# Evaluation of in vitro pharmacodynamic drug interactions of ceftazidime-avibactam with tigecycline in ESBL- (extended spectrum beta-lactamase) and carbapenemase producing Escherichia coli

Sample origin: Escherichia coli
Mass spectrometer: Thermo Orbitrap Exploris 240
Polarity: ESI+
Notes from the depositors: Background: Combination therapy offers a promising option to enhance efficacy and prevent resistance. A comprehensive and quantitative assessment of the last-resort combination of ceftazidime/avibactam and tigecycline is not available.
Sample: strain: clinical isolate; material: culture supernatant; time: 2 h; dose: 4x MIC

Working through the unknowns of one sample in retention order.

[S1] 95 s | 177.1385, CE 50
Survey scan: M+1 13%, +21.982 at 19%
177.1385	100	precursor
149.1074	7	C9H13N2+ (C2H4 lost)
146.9030	5
134.0971	8	C9H12N+ (C2H5N lost)
73.0450	6
Result: C11H17N2+; most likely C11H16N2 as [M+H]+. No structure assigned. (p = 0.79).
Structure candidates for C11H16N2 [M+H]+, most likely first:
- 1-(3-Methylphenyl)piperazine, Cc1cccc(N2CCNCC2)c1 (28%)
- C=c1[nH]c2c(c1=CC)CN(C)CC2 (4%)
- other (68%)

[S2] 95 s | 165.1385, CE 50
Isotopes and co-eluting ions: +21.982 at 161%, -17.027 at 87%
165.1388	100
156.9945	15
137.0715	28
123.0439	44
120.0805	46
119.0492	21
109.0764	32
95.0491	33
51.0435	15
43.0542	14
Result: Tentative composition C10H17N2+.

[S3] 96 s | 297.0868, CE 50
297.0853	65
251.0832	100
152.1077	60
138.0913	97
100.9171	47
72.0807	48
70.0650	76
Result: Composition C16H13N2O4+; not identified further. A better scan would help confirm this. The spectrum may be mixed.

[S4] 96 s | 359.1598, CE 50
196.0972	15	C10H14NO3+
196.0756	7	C13H10NO+
168.1015	9	C9H14NO2+
166.0862	15	C9H12NO2+
118.0865	21	C5H12NO2+
101.0235	12	C4H5O3+
100.0392	12	C4H6NO2+
97.0283	13	C5H5O2+
86.0964	62	C5H12N+
73.0286	6	C3H5O2+
72.0806	100	C4H10N+
70.0651	25	C4H8N+
69.0700	12	C5H9+
55.0541	15	C4H7+
Result: C19H23N2O5+; most likely C19H22N2O5 as [M+H]+. No structure assigned. Class: Carboxylic acids and derivatives. A better scan would help confirm this. (p = 0.89) The spectrum may be mixed.

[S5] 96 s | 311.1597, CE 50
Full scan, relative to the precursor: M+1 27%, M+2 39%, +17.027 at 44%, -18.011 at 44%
197.0677	33	C9H11NO4+•
169.9905	30
166.0870	88	C9H12NO2+
152.0711	52	C8H10NO2+
124.0761	43	C7H10NO+
120.0810	44	C8H10N+
97.0283	64	C5H5O2+
86.0963	51	C5H12N+
70.0651	100	C4H8N+
Result: C15H23N2O5+; most likely C15H22N2O5 as [M+H]+. No structure assigned. (p = 0.84)

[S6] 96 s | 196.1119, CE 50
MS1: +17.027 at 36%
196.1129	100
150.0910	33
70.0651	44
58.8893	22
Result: Tentative composition C14H14N+.

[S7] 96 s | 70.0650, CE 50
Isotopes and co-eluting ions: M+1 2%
70.0651	100	precursor
68.0495	1
43.0541	1	C3H7+ (HCN lost)
41.0385	1	C3H5+ (CH3N lost)
Result: Composition C4H8N+; not identified further. (p = 0.99)

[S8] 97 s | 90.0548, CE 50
90.0551	6	precursor
44.0494	100	C2H6N+ (CH2O2 lost)
Result: C3H8NO2+; most likely C3H7NO2 as [M+H]+. No structure assigned. (p = 0.83).
Structure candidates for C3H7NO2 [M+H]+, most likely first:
- Alanine, CC(N)C(=O)O (34%)
- Sarcosine, CNCC(=O)O (3%)
- beta-Alanine, NCCC(=O)O (3%)
- other (60%)

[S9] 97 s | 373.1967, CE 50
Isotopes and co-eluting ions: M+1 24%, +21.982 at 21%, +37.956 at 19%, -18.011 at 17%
196.0965	14	C10H14NO3+
132.1025	16	C6H14NO2+
117.0334	11	C8H5O+
86.0963	100	C5H12N+
70.0651	14	C4H8N+
Result: Tentative composition C17H29N2O7+. (p = 0.52)

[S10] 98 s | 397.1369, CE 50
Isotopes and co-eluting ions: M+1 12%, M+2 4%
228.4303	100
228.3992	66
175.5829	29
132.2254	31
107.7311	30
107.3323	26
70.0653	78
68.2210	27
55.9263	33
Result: Tentative composition C16H26KN2O7+. This ion alone may not settle the call. Some main peaks are unassigned, so the spectrum may be mixed.

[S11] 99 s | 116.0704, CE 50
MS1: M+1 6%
116.0705	21	precursor
70.0650	100	C4H8N+ (CH2O2 lost)
Result: C5H10NO2+; most likely C5H9NO2 as [M+H]+. No structure assigned. Class: Carboxylic acids and derivatives. A better scan would help confirm this. (p = 0.80).
Structure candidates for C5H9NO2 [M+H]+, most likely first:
- Proline, O=C(O)C1CCCN1 (33%)
- other (67%)

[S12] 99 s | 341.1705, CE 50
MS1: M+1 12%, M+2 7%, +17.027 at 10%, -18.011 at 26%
331.9333	5
304.3016	5
214.1073	5	C10H16NO4+
210.1338	6	C8H20NO5+
182.1177	10	C10H16NO2+
182.0811	25	C9H12NO3+
168.1564	6
167.1537	6	C10H19N2+
154.1419	10
153.1386	12	C9H17N2+
152.0707	40	C8H10NO2+
135.8390	5
114.0554	12	C5H8NO2+
100.0393	6	C4H6NO2+
99.1000	8
98.0965	21	C6H12N+
96.0811	12	C6H10N+
86.0963	65	C5H12N+
85.0840	11
84.0807	49	C5H10N+
72.0806	87	C4H10N+
71.0685	22
70.0650	100	C4H8N+
69.0698	14	C5H9+
55.0542	19	C4H7+
Result: Tentative composition C16H25N2O6+. (p = 0.70)

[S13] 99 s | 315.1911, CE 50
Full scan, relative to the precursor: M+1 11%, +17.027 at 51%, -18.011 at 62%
216.1233	33	C10H18NO4+ (C5H9NO lost)
202.1068	24	C9H16NO4+
198.1138	12
184.0971	9	C9H14NO3+
170.1342	9
170.1174	47	C9H16NO2+
156.1018	100	C8H14NO2+
152.1069	40	C9H14NO+
140.1432	62	C9H18N+
138.0913	81	C8H12NO+
124.1126	8	C8H14N+
114.0547	10	C5H8NO2+
112.1120	8	C7H14N+
110.0963	56	C7H12N+
96.0445	24	C5H6NO+
87.0441	9	C4H7O2+
86.0962	65	C5H12N+
85.0283	10	C4H5O2+
84.0805	16	C5H10N+
84.0443	21	C4H6NO+
82.0651	13	C5H8N+
72.0806	100	C4H10N+
71.0684	12
70.0650	55	C4H8N+
69.0700	32	C5H9+
68.0496	19	C4H6N+
55.0542	33	C4H7+
54.0336	8	C3H4N+
Result: Tentative composition C15H27N2O5+. (p = 0.65)

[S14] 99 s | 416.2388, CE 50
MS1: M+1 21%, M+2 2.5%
326.2071	7	C16H28N3O4+ (C3H6O3 lost)
257.1498	100	C12H21N2O4+
239.1407	7
213.1233	33	C10H17N2O3+
211.1439	58	C11H19N2O2+
183.1498	25	C10H19N2O+
169.1339	23	C9H17N2O+
167.1184	46	C9H15N2O+
158.1183	13	C8H16NO2+
141.1382	7	C8H17N2+
132.1021	22	C6H14NO2+
126.1275	10	C8H16N+
124.1121	11	C8H14N+
114.0914	11	C6H12NO+
112.1124	29	C7H14N+
111.0552	7	C5H7N2O+
100.0758	11	C5H10NO+
99.0555	17	C4H7N2O+
98.0964	11	C6H12N+
98.0602	50	C5H8NO+
88.0218	7
86.0963	67	C5H12N+
84.0444	11	C4H6NO+
82.0650	16	C5H8N+
70.0652	27	C4H8N+
69.0698	26	C5H9+
58.0650	76	C3H8N+
56.0495	32	C3H6N+
Result: Tentative composition C19H34N3O7+. (p = 0.55)

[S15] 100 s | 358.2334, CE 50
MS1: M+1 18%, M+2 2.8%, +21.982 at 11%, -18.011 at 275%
302.7464	4
227.7733	4
227.1394	5	C11H19N2O3+
213.1604	13	C11H21N2O2+
199.1443	71	C10H19N2O2+
169.1338	12	C9H17N2O+
165.1022	16	C9H13N2O+
155.1177	11	C8H15N2O+
126.0919	6	C7H12NO+
124.1118	5	C8H14N+
120.0813	8	C8H10N+
112.1121	88	C7H14N+
100.0759	17	C5H10NO+
98.0964	14	C6H12N+
87.0552	5	C3H7N2O+
86.0964	100	C5H12N+
86.0599	27	C4H8NO+
84.0806	7	C5H10N+
84.0446	10	C4H6NO+
82.0651	9	C5H8N+
72.0807	19	C4H10N+
70.0651	15	C4H8N+
69.0699	26	C5H9+
68.0494	4
58.0651	31	C3H8N+
56.0495	14	C3H6N+
55.0542	7	C4H7+
54.0341	4
Result: C17H32N3O5+; most likely C17H31N3O5 as [M+H]+. No structure assigned. (p = 0.82)

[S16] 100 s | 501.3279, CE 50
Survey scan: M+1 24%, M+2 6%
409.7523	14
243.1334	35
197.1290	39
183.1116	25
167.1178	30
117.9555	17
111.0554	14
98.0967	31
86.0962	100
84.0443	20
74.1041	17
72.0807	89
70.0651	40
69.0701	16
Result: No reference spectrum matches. Tentative formulas, best first: C24H45N4O7+, score 0.22. Fragments with one fitting formula: 167.1178 C9H15N2O+, 111.0554 C5H7N2O+, 98.0967 C6H12N+, 86.0962 C5H12N+, 84.0443 C4H6NO+, 72.0807 C4H10N+, 70.0651 C4H8N+, 69.0701 C5H9+. Possible markers: 86.0962 (leucine or isoleucine immonium), 84.0443 (glutamate or glutamine fragment), 70.0651 (proline immonium).

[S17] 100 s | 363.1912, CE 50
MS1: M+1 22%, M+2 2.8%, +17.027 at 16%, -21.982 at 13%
363.1933	6	precursor
250.1068	27	C13H16NO4+
232.0975	6	C13H14NO3+
204.1024	11	C12H14NO2+
188.1433	100	C13H18N+
186.0913	67	C12H12NO+
172.0758	19	C11H10NO+
170.1177	23	C9H16NO2+
154.0651	19	C11H8N+
152.1071	22	C9H14NO+
144.0812	11	C10H10N+
132.0804	26	C9H10N+
129.0703	12	C10H9+
121.0751	7	C7H9N2+
120.0808	49	C8H10N+
119.0727	13	C8H9N+•
105.0698	68	C8H9+
103.0542	10	C8H7+
96.0447	16	C5H6NO+
91.0542	31	C7H7+
87.0440	7	C4H7O2+
86.0963	29	C5H12N+
84.0806	7	C5H10N+
84.0442	23	C4H6NO+
82.0654	9	C5H8N+
70.0652	16	C4H8N+
69.0699	15	C5H9+
68.0495	14	C4H6N+
Result: Tentative composition C19H27N2O5+. (p = 0.82)

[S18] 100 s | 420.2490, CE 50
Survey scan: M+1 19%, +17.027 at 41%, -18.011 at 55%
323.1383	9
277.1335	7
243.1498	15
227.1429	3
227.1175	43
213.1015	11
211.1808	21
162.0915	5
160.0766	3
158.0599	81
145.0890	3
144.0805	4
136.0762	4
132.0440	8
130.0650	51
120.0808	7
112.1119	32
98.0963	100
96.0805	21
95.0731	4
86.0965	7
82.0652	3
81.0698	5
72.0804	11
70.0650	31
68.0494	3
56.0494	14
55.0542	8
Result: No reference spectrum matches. Tentative formulas, best first: C22H34N3O5+, score 0.58. Top candidate: [M+H]+ of C22H33N3O5. Under C22H34N3O5+: assigned ions: 243.1498 C15H19N2O+, 227.1175 C14H15N2O+, 213.1015 C13H13N2O+, 211.1808 C12H23N2O+, 162.0915 C10H12NO+, 158.0599 C10H8NO+, 132.0440 C8H6NO+, 130.0650 C9H8N+, 120.0808 C8H10N+, 112.1119 C7H14N+, 98.0963 C6H12N+, 96.0805 C6H10N+, 86.0965 C5H12N+, 81.0698 C6H9+, 72.0804 C4H10N+, 70.0650 C4H8N+, 56.0494 C3H6N+, 55.0542 C4H7+.

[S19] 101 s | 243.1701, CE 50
197.1284	16	C10H17N2O2+ (C2H6O lost)
132.1019	19	C6H14NO2+
129.0658	8	C5H9N2O2+
121.0647	4
86.0963	100	C5H12N+
84.0443	99	C4H6NO+
70.0651	5	C4H8N+
69.0697	6	C5H9+
56.0494	8	C3H6N+
Result: Tentative composition C12H23N2O3+. Class: Carboxylic acids and derivatives. (p = 0.83) The spectrum may be mixed.
